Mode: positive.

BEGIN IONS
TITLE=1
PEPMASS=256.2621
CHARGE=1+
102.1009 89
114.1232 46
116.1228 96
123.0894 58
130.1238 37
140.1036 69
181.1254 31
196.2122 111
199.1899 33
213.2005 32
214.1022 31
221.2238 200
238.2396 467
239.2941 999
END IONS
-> Best ion formula, uncertain: C16H34NO+. This scan alone may not settle the call. Some main peaks are unassigned, so the spectrum may be mixed. It comes off at 40.0 min.

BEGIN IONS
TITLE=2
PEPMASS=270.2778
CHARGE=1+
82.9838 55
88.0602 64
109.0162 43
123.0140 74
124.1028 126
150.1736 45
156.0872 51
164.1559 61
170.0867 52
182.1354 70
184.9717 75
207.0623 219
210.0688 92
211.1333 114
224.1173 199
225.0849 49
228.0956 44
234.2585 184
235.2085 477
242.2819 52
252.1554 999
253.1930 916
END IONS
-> Best ion formula, uncertain: C17H36NO+. This scan alone may not settle the call. Some main peaks are unassigned, so the spectrum may be mixed. It comes off at 39.7 min.

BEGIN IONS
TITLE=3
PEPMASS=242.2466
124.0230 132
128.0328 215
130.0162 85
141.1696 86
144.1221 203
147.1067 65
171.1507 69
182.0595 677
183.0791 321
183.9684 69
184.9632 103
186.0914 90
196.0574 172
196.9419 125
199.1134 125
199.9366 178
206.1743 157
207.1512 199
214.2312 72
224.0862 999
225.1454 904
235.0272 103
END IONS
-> Best ion formula, uncertain: C15H32NO+. This scan alone may not settle the call. Some main peaks are unassigned, so the spectrum may be mixed. It comes off at 39.6 min.

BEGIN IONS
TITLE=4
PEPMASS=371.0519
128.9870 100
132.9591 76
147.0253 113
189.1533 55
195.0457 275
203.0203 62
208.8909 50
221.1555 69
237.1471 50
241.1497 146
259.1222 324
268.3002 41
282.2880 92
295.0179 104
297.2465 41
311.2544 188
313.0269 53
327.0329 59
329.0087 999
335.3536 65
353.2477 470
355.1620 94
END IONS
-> Reads as metal adduct ion. This scan alone may not settle the call. Confidence 0.76. It comes off at 40.1 min.

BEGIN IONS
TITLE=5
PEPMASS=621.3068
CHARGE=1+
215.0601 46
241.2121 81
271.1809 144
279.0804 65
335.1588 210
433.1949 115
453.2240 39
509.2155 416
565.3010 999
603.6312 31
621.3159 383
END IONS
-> Ion formula C33H51O7P2+; adduct and structure open. This scan alone may not settle the call. Some main peaks are unassigned, so the spectrum may be mixed. It comes off at 40.2 min.

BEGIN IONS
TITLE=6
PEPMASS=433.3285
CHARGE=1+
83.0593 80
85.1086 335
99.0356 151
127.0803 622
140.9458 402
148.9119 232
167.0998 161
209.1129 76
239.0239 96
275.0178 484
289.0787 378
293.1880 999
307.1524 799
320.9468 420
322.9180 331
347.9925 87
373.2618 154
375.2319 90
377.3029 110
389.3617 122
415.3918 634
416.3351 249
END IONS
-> Best ion formula, uncertain: C27H45O4+. Some main peaks are unassigned, so the spectrum may be mixed. It comes off at 40.3 min.

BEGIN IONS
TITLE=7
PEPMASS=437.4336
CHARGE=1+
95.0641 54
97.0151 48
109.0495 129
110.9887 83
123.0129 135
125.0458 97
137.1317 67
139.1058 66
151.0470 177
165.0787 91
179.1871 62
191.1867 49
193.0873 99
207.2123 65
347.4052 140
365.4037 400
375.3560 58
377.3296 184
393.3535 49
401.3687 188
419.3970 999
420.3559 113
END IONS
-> Ion formula C29H57O2+; adduct and structure open. This scan alone may not settle the call. Some main peaks are unassigned, so the spectrum may be mixed. It comes off at 40.4 min.

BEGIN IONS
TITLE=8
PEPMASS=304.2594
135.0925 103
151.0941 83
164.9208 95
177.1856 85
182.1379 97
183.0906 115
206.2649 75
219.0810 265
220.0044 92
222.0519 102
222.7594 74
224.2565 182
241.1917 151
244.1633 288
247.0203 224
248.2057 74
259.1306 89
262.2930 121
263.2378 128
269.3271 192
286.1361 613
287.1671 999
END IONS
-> Ion formula C18H35NNaO+; adduct and structure open. This ion alone may not settle the call. Some main peaks are unassigned, so the spectrum may be mixed. It comes off at 39.5 min.

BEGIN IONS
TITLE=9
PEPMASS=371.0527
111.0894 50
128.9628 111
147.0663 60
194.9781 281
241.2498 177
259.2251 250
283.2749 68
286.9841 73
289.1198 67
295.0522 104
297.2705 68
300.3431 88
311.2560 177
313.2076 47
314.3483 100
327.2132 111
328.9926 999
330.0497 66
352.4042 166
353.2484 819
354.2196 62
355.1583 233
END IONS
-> Reads as metal adduct ion. This scan alone may not settle the call. Confidence 0.62. It comes off at 38.9 min.

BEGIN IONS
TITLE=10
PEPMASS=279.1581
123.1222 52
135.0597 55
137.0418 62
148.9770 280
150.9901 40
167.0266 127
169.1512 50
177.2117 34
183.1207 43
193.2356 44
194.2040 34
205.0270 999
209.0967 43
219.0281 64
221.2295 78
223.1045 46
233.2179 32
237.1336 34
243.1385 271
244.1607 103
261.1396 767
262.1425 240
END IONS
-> Best ion formula, uncertain: C16H23O4+. This scan alone may not settle the call. Some main peaks are unassigned, so the spectrum may be mixed. It comes off at 40.1 min.

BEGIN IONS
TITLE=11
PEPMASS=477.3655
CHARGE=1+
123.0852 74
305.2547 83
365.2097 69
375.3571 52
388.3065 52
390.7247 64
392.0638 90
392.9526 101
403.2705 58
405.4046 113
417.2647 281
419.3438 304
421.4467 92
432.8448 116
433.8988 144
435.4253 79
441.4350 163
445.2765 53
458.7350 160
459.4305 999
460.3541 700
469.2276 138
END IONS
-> Ion formula C28H49N2O4+; adduct and structure open. This scan alone may not settle the call. It comes off at 39.2 min.

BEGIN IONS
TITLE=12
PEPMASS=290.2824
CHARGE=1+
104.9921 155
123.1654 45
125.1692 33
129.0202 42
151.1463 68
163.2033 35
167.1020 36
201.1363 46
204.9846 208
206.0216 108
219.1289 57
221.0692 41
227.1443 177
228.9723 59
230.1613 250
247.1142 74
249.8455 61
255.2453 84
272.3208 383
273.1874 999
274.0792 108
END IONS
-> Best ion formula, uncertain: C20H36N+. This scan alone may not settle the call. It comes off at 39.4 min.

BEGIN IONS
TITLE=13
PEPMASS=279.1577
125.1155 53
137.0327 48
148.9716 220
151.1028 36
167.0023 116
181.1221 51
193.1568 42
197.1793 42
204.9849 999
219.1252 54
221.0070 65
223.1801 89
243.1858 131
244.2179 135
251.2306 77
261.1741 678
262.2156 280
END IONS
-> Ion formula C16H23O4+; adduct and structure open. This scan alone may not settle the call. Some main peaks are unassigned, so the spectrum may be mixed. It comes off at 39.1 min.

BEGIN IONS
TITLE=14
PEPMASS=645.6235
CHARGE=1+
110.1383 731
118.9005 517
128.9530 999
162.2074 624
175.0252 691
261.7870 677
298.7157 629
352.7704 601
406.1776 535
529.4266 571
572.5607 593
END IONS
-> Ion formula C40H82N2NaO2+; adduct and structure open. This ion alone may not settle the call. It comes off at 39.2 min.

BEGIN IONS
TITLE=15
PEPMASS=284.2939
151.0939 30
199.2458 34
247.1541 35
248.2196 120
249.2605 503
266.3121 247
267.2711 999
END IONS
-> Best ion formula, uncertain: C18H38NO+. This scan alone may not settle the call. It comes off at 39.9 min.

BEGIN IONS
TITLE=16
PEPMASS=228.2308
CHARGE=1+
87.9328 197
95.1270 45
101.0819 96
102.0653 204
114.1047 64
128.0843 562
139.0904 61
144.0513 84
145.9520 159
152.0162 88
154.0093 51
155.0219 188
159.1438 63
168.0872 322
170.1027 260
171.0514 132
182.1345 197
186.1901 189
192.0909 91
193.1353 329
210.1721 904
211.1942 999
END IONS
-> Best ion formula, uncertain: C14H30NO+. This scan alone may not settle the call. Some main peaks are unassigned, so the spectrum may be mixed. It comes off at 39.2 min.

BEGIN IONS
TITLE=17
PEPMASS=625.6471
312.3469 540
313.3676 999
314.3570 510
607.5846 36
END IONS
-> Best ion formula, uncertain: C40H83N2O2+. What was isolated is the M+2 isotope of that ion. It comes off at 39.4 min.

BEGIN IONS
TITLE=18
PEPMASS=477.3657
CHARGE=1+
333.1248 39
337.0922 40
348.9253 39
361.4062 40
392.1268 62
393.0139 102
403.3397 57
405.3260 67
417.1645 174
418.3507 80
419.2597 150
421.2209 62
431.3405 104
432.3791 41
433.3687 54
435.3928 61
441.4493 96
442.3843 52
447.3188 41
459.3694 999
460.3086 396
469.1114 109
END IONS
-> Best ion formula, uncertain: C28H49N2O4+. This scan alone may not settle the call. It comes off at 40.2 min.

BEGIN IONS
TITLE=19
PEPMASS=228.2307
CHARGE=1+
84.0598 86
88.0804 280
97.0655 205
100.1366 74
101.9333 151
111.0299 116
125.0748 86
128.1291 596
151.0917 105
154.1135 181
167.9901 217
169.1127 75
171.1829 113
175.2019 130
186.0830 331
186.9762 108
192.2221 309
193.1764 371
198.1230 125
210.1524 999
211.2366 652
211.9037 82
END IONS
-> Best ion formula, uncertain: C14H30NO+. Some main peaks are unassigned, so the spectrum may be mixed. It comes off at 40.2 min.

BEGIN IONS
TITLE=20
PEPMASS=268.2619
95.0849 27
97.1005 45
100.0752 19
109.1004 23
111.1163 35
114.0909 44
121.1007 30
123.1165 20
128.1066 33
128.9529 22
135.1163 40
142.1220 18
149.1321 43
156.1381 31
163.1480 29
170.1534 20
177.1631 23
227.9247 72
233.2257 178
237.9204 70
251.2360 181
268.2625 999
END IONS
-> Tentatively the lipid FA 17:1 amide (C17H33NO, [M+H]+). Confidence 0.57. It comes off at 39.9 min.
Peak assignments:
  95.0849 = C7H11+
  97.1005 = C7H13+
  100.0752 = C5H10NO+
  109.1004 = C8H13+
  111.1163 = C8H15+
  114.0909 = C6H12NO+
  121.1007 = C9H13+
  123.1165 = C9H15+
  128.1066 = C7H14NO+
  135.1163 = C10H15+
  142.1220 = C8H16NO+
  156.1381 = C9H18NO+
  170.1534 = C10H20NO+ (loss of C7H14)
  233.2257 = C17H29+ (loss of H2O + NH3)
  251.2360 = C17H31O+ (loss of NH3)
  268.2625 = C17H34NO+ (precursor)

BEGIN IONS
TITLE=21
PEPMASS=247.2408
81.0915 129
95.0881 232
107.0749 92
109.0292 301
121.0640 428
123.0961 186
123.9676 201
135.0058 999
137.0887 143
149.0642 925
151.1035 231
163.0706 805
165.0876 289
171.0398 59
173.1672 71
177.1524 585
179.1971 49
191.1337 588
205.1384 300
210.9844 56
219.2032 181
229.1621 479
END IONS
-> Ion formula C18H31+; adduct and structure open. This scan alone may not settle the call. Some main peaks are unassigned, so the spectrum may be mixed. It comes off at 40.2 min.

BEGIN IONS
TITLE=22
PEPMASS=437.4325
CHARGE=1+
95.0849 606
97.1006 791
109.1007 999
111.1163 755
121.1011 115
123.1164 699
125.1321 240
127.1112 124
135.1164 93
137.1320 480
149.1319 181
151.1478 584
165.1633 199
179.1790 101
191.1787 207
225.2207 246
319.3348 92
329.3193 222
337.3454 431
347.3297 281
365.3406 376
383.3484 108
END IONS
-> Ion C29H57O2+, likely [M+H]+ of C29H56O2; structure open. Confidence 0.84. It comes off at 38.9 min.
Peak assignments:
  95.0849 = C7H11+
  97.1006 = C7H13+
  109.1007 = C8H13+
  111.1163 = C8H15+
  121.1011 = C9H13+
  123.1164 = C9H15+
  125.1321 = C9H17+
  127.1112 = C8H15O+
  135.1164 = C10H15+
  137.1320 = C10H17+
  149.1319 = C11H17+
  151.1478 = C11H19+
  165.1633 = C12H21+
  179.1790 = C13H23+
  191.1787 = C14H23+
  225.2207 = C15H29O+
  319.3348 = C23H43+
  337.3454 = C23H45O+
  365.3406 = C24H45O2+ (loss of C5H12)

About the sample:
Source: Homo sapiens
Acquired on: LTQ Orbitrap Velos
Treatment: MERS-CoV expressing RFP infection
Time: 3 hours
Material: Calu-3 2B4 cells
Method: lipidomics, positive mode
Study: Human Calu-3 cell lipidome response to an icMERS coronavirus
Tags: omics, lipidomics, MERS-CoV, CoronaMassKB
